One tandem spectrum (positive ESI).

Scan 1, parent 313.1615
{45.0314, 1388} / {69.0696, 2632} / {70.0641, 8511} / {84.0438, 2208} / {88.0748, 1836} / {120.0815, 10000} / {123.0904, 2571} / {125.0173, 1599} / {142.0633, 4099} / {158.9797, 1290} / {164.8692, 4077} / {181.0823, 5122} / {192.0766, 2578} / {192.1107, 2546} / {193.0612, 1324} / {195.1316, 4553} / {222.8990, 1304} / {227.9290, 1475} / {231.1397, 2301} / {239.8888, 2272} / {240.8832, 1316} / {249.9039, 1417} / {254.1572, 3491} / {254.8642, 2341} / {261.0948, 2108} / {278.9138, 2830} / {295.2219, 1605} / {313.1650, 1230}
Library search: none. No formula scored well. Low-mass fragments fit 88.0748 C4H10NO+, 84.0438 C4H6NO+, 70.0641 C4H8N+, 69.0696 C5H9+. Retention 371 s.

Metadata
Organism or sample type: Homo sapiens
Instrument: 6545 Q-TOF LC/MS
Study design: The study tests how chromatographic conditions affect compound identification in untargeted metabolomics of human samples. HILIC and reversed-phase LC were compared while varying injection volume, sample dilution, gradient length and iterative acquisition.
Method: reversed-phase LC
Dose: 5 uL injection
Project: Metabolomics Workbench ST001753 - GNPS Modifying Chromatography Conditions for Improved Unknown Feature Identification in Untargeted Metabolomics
